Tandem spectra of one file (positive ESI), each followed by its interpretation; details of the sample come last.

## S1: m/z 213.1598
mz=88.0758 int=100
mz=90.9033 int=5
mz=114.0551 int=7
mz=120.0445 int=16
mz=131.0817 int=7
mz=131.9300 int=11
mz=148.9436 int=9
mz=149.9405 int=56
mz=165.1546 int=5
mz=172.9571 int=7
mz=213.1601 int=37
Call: [M+H]+ of C11H20N2O2; a weak lead is N-cyclohexylmorpholine-4-carboxamide, O=C(NC1CCCCC1)N1CCOCC1 or something close to it. Likely class: Oxazinanes. Eluted at 526 s.
Ranked candidates for C11H20N2O2 [M+H]+: N-cyclohexylmorpholine-4-carboxamide, O=C(NC1CCCCC1)N1CCOCC1 0.39; something else 0.61

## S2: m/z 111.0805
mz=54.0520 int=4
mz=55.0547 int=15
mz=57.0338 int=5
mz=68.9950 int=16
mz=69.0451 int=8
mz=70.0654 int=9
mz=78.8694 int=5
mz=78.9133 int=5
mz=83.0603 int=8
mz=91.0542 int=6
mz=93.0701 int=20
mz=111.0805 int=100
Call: Losses from the precursor: H2O to 93.0701. Small ions: 93.0701 C7H9+, 70.0654 C4H8N+, 55.0547 C4H7+. Often a marker: 70.0654 (proline immonium); isomers are possible. Eluted at 578 s.

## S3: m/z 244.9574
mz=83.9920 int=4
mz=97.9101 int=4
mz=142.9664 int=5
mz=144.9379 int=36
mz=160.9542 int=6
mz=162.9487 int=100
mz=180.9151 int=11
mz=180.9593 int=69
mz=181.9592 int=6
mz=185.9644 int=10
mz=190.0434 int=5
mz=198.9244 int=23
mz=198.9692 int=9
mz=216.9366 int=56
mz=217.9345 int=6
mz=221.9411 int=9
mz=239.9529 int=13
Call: Reads as inorganic or metal-containing ion. Eluted at 659 s.

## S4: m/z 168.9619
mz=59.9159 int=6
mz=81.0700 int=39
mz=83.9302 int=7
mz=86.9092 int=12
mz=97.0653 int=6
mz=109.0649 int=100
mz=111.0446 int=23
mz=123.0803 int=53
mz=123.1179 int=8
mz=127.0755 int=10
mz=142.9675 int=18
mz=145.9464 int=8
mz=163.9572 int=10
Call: No confident match or formula. Eluted at 661 s.

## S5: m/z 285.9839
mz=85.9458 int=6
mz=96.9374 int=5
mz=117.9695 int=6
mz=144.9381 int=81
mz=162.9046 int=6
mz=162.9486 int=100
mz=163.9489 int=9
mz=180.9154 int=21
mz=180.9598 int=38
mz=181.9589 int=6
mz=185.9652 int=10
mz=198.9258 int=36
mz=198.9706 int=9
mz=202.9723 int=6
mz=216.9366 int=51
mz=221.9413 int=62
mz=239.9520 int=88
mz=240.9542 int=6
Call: Reads as inorganic or metal-containing ion. Eluted at 661 s.

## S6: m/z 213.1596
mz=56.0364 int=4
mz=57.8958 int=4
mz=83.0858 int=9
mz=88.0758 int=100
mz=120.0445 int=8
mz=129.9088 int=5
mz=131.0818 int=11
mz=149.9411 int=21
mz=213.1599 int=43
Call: Assigned ions: 131.0818 C5H11N2O2+, 88.0758 C4H10NO+, 83.0858 C6H11+. [M+H]+ of C11H20N2O2; a weak lead is N-cyclohexylmorpholine-4-carboxamide, O=C(NC1CCCCC1)N1CCOCC1 or something close to it. Likely class: Oxazinanes. Eluted at 679 s.
Ranked candidates for C11H20N2O2 [M+H]+: N-cyclohexylmorpholine-4-carboxamide, O=C(NC1CCCCC1)N1CCOCC1 0.38; something else 0.62

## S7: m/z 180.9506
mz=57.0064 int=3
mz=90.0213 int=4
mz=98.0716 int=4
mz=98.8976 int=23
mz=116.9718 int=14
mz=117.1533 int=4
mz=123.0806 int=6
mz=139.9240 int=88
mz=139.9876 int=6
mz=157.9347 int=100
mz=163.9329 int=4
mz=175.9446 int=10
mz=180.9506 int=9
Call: Reads as inorganic or metal-containing ion. Eluted at 684 s.

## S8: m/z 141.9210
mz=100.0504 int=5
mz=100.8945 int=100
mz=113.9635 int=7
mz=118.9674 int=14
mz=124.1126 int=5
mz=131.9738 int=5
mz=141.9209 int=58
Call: Reads as inorganic or metal-containing ion. Eluted at 684 s.

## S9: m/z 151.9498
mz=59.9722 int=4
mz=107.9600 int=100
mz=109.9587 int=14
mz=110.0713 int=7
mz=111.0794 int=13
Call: Losses from the precursor: CO2 to 107.9600. Eluted at 686 s.

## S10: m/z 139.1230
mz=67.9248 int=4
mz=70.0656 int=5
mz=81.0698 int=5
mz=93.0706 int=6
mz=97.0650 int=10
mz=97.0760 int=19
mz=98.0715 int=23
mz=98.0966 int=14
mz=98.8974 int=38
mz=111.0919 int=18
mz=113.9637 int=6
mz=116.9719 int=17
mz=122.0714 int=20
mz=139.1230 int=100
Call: Best ion formula, uncertain: C8H15N2+. This spectrum alone may not be enough to confirm it. Eluted at 694 s.

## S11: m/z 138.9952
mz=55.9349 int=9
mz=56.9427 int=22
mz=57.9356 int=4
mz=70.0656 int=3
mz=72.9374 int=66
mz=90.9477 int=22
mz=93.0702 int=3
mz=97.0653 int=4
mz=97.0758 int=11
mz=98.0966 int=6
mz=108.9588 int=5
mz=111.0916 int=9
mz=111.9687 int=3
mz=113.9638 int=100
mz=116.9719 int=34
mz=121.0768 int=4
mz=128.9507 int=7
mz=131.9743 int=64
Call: Reads as inorganic or metal-containing ion. Eluted at 708 s.

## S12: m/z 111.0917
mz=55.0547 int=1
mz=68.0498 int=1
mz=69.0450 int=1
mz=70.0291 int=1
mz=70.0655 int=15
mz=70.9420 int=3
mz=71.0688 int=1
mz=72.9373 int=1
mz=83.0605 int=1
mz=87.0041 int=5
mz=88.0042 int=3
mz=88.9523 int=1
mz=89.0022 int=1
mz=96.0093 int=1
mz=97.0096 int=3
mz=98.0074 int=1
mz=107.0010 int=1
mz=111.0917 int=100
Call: The ion is C6H11N2+. This scan alone may not settle the call. Eluted at 716 s.

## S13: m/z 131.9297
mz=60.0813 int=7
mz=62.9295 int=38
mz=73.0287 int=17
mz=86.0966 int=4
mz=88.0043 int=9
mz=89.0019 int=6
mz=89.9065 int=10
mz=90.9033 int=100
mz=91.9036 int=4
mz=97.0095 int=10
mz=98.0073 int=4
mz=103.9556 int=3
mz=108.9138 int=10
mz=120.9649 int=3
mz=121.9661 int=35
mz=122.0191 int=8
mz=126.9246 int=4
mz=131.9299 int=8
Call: Reads as inorganic or metal-containing ion. Eluted at 716 s.

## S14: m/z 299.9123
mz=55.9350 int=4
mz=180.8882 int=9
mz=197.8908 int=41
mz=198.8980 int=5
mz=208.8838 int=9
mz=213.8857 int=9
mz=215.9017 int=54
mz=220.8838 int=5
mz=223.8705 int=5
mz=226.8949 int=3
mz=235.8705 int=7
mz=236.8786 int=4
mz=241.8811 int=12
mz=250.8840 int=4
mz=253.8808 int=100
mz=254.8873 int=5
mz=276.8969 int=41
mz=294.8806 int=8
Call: Reads as inorganic or metal-containing ion. Eluted at 717 s.

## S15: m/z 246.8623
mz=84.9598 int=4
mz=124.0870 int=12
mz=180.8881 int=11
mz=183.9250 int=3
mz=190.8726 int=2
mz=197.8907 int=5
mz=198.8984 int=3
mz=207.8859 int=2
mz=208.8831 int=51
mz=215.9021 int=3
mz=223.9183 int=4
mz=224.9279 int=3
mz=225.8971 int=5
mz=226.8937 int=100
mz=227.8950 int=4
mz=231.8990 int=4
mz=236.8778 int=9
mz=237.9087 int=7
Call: Reads as inorganic or metal-containing ion. Eluted at 719 s.

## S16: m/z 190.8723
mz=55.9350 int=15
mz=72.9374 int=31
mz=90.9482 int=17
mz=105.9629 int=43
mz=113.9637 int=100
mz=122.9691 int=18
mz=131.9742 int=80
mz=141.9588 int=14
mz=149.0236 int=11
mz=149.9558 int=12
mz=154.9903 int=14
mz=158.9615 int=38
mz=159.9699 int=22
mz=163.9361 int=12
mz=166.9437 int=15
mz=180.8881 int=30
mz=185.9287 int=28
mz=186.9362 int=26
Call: Reads as inorganic or metal-containing ion. Eluted at 724 s.

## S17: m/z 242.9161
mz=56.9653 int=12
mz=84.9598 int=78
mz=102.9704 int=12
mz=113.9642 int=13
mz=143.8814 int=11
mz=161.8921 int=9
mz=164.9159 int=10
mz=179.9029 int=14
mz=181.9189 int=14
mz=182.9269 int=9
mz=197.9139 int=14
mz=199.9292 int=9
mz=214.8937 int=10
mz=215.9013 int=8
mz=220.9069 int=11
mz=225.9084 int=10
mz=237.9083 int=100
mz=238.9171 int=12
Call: Reads as inorganic or metal-containing ion. Eluted at 725 s.

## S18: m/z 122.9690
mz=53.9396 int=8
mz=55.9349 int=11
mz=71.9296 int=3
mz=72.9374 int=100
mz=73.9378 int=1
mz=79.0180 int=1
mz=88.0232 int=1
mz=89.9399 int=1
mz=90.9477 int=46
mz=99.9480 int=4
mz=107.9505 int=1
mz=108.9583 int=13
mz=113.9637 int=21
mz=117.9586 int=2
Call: Reads as inorganic or metal-containing ion. Eluted at 725 s.

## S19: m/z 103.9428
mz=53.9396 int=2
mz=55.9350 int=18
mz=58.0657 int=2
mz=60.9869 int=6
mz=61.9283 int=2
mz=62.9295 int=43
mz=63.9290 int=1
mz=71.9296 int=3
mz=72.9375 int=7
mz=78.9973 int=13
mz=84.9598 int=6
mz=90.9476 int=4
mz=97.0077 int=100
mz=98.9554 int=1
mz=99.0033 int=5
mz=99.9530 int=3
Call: Reads as inorganic or metal-containing ion. Eluted at 729 s.

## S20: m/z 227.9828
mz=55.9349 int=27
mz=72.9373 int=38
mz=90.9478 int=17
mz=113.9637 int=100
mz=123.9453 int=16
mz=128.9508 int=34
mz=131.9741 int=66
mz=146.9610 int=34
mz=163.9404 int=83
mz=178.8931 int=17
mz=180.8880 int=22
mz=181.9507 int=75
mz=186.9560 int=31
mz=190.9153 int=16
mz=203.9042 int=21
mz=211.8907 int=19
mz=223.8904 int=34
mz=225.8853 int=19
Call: Reads as inorganic or metal-containing ion. Eluted at 730 s.

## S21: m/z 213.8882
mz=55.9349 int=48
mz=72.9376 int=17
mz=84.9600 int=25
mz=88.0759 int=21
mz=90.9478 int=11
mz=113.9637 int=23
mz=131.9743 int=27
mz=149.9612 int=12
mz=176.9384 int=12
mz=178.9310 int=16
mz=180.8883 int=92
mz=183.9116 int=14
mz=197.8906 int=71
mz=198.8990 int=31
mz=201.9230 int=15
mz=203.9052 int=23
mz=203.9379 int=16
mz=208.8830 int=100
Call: Reads as inorganic or metal-containing ion. Eluted at 731 s.

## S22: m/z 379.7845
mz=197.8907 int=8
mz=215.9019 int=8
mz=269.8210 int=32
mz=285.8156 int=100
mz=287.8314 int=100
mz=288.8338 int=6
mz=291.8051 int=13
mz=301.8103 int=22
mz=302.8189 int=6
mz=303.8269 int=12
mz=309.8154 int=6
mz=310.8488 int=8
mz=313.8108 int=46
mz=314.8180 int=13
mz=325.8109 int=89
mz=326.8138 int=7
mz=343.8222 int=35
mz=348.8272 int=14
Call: Reads as inorganic or metal-containing ion. Eluted at 732 s.

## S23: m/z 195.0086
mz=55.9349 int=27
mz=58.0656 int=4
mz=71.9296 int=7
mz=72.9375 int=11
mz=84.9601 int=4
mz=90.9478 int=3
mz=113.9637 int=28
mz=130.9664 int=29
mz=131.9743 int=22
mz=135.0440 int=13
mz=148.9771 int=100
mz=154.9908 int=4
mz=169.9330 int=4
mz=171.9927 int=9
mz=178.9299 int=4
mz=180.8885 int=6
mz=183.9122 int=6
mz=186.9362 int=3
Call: Reads as inorganic or metal-containing ion. Eluted at 732 s.

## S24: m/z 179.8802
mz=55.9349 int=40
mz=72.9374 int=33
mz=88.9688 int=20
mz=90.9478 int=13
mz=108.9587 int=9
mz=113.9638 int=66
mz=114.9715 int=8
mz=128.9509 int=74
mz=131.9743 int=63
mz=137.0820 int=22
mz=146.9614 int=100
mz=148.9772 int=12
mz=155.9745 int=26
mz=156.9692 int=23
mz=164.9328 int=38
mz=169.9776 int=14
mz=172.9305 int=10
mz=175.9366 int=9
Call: Reads as inorganic or metal-containing ion. Eluted at 732 s.

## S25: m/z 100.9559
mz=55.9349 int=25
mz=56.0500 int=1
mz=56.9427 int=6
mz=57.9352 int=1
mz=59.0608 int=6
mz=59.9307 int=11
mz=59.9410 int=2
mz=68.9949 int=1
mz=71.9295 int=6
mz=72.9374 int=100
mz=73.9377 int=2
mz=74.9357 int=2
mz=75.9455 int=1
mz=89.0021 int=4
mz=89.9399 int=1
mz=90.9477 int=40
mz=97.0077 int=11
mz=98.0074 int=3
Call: Reads as inorganic or metal-containing ion. Eluted at 736 s.

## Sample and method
Source given for the study: Bacteria
Mass spectrometer: Q Exactive
Strain: JB232
Study: Cheese culture extracts 20190516
